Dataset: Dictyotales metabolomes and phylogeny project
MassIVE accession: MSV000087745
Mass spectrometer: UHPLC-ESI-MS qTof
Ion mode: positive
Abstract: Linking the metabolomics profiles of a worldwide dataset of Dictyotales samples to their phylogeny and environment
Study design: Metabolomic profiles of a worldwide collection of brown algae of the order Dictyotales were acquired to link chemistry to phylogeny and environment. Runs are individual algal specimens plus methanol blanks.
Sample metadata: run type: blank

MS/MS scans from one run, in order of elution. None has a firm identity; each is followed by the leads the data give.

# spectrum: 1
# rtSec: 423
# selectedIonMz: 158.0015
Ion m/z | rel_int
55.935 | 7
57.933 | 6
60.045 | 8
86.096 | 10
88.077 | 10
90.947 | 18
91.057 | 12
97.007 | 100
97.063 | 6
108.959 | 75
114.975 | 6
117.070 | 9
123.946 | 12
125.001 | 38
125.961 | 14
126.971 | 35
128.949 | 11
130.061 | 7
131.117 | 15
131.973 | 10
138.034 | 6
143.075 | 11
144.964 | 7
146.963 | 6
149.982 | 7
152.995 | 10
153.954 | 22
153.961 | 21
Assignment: Formula: undetermined. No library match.

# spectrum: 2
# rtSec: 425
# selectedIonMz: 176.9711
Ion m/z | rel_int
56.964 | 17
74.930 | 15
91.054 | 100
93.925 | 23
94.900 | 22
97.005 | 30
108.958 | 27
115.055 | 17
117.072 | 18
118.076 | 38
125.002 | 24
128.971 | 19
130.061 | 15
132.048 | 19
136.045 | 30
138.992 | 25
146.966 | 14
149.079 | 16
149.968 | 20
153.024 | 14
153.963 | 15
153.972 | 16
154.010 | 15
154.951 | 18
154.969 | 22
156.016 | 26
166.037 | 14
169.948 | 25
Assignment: Mass differences fit HPO3 to 97.005. Formula: undetermined. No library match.

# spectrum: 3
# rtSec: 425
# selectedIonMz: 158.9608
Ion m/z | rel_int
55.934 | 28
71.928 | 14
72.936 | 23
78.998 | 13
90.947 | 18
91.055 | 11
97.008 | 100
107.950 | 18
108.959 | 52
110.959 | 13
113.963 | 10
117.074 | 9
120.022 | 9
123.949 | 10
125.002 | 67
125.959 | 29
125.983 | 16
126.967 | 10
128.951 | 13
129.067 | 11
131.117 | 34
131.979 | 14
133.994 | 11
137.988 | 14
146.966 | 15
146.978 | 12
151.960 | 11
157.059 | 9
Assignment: Reads as inorganic or metal-containing ion.

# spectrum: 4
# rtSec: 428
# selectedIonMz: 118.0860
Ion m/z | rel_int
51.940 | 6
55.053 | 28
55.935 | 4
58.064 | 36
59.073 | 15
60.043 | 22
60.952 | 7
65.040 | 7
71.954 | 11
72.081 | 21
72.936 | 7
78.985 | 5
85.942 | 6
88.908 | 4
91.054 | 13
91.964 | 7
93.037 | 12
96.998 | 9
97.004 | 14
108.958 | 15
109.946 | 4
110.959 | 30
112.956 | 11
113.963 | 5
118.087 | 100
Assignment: Ion formula C5H12NO2+; adduct and structure open.

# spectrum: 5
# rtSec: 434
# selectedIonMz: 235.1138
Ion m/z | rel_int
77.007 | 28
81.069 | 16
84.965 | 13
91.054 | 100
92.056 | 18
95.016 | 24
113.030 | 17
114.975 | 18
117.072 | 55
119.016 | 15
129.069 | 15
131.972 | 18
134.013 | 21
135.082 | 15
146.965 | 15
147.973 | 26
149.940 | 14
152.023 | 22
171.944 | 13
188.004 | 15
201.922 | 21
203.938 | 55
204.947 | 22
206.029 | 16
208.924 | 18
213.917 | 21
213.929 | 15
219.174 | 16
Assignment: Formula: undetermined. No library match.

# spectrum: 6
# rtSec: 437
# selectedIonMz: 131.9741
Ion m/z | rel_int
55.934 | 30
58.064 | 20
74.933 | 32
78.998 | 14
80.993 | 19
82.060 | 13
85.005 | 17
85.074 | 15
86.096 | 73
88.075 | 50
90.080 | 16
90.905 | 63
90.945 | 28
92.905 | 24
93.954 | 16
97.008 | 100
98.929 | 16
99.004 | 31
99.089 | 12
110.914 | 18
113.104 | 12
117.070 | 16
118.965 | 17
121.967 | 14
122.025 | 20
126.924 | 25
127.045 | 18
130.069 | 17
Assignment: Formula: undetermined. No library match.

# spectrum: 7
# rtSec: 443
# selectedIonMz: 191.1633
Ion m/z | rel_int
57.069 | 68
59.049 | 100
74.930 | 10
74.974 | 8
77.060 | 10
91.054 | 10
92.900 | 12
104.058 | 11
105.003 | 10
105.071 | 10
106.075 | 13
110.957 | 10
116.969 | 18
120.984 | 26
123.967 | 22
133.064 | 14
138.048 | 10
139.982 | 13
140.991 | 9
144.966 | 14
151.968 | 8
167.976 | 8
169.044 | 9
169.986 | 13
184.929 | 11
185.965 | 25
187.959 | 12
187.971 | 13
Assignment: Tentative composition C10H23O3+. Much of the strong signal is not assigned to this ion.

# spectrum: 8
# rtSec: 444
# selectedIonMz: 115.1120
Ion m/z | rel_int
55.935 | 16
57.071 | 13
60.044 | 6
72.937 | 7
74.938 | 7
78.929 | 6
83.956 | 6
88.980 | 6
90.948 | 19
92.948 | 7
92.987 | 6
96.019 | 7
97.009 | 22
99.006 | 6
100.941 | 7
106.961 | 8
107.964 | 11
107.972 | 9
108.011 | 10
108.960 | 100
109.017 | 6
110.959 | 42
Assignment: Tentative composition C7H15O+. This scan alone may not settle the call. Much of the strong signal is not assigned to this ion.

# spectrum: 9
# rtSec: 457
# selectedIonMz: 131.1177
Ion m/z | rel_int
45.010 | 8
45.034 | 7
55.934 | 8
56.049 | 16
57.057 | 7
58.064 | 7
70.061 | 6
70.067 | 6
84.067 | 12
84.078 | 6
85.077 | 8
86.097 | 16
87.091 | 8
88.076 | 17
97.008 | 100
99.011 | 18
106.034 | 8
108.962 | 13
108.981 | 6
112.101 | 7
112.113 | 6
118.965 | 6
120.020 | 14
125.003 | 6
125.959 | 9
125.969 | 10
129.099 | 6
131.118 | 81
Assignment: C6H15N2O+; most likely C6H14N2O as [M+H]+. No structure assigned. Much of the strong signal is not assigned to this ion.

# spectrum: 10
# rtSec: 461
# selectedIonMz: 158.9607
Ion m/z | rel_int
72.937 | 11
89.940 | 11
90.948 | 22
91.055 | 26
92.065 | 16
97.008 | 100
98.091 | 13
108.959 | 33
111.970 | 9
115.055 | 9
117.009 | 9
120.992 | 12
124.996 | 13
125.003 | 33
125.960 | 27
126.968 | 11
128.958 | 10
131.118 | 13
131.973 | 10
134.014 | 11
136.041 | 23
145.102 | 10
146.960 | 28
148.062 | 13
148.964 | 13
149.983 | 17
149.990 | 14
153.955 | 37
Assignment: Reads as inorganic or metal-containing ion. This scan alone may not settle the call.

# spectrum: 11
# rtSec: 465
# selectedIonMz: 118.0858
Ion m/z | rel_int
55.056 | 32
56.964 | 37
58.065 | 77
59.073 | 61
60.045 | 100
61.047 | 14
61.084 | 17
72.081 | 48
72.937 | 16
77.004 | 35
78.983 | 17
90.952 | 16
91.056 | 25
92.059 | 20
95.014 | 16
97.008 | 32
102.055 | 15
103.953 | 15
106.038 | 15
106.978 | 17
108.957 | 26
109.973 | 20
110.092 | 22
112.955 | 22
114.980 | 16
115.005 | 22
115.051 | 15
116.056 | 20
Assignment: Mass differences fit CH2O2 to 72.081, C2H4O2 to 58.065. Ranked ion formulas (unconfirmed): C5H12NO2+, score 0.11. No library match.

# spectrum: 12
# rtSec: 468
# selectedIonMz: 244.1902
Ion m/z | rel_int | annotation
57.070 | 13 | C4H9+
81.070 | 26 | C6H9+
83.085 | 25 | C6H11+
91.054 | 14 | C7H7+
93.072 | 14 | 
95.085 | 26 | C7H11+
97.065 | 13 | C6H9O+
97.102 | 18 | C7H13+
98.060 | 12 | C5H8NO+
100.074 | 16 | 
108.063 | 14 | 
114.092 | 12 | C6H12NO+
120.083 | 30 | 
121.102 | 26 | C9H13+
124.116 | 17 | 
163.148 | 38 | C12H19+ loss of CH7NO3
163.163 | 12 | 
173.133 | 12 | C13H17+ loss of H9NO3
180.177 | 56 | 
181.160 | 22 | 
198.185 | 20 | C12H24NO+ loss of CH2O2
198.195 | 12 | 
201.956 | 14 | 
217.137 | 17 | 
226.154 | 12 | 
226.180 | 100 | C13H24NO2+ loss of H2O
227.174 | 23 | 
227.190 | 29 | 
Assignment: C13H26NO3+; most likely C13H25NO3 as [M+H]+. No structure assigned.
Chance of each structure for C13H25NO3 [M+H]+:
31% N-Undecanoylglycine, CCCCCCCCCCC(=O)NCC(=O)O
69% something else

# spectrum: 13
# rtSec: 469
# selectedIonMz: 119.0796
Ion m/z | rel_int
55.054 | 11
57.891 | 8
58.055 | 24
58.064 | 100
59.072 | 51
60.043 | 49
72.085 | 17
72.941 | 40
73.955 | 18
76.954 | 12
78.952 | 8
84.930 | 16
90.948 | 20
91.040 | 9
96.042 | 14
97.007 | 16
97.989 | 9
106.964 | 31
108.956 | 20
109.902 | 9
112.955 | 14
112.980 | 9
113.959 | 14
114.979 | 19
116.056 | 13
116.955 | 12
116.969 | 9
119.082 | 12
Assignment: Formula: undetermined. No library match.

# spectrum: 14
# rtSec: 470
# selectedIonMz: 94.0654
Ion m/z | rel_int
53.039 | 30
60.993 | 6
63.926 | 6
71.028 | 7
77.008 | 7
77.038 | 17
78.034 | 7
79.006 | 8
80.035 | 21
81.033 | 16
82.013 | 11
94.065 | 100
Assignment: Tentative composition C6H8N+.

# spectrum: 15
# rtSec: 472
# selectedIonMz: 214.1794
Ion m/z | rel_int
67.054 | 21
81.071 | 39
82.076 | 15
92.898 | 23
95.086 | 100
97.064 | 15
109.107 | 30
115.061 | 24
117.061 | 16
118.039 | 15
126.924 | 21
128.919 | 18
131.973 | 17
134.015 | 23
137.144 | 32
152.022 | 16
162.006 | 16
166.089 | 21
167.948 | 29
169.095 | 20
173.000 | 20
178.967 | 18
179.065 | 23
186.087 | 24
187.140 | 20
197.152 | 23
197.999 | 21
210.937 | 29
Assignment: Ion formula C12H24NO2+; adduct and structure open. Much of the strong signal is not assigned to this ion.

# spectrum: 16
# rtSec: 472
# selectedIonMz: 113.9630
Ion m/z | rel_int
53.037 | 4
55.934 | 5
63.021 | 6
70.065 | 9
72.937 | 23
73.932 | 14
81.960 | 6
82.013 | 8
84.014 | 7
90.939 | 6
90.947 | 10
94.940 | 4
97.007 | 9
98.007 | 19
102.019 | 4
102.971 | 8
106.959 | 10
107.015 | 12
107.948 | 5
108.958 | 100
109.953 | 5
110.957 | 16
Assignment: Reads as inorganic or metal-containing ion.

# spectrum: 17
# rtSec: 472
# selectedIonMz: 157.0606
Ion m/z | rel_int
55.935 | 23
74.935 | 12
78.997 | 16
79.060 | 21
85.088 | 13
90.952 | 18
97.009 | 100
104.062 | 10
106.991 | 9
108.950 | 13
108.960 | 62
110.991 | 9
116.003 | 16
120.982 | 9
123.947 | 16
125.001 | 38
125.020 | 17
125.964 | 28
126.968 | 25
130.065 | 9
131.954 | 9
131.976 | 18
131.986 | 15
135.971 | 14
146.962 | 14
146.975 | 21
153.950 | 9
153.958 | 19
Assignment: Formula: undetermined. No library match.

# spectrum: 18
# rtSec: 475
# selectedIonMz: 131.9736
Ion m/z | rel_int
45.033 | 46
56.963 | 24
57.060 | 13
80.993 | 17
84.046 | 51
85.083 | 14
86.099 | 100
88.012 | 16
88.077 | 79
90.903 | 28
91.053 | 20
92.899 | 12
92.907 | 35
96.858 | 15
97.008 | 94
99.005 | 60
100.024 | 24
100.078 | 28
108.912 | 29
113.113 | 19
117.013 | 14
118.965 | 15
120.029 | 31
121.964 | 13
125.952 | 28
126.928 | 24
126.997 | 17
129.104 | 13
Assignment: Formula: undetermined. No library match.

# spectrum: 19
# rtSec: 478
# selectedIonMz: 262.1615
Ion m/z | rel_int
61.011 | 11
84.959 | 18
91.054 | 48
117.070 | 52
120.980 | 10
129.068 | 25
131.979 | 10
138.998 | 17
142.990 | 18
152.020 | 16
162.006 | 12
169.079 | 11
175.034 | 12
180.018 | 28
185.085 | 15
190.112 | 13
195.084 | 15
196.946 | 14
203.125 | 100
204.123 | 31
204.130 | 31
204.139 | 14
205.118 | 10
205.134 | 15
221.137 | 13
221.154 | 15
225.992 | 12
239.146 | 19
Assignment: Formula: undetermined. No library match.
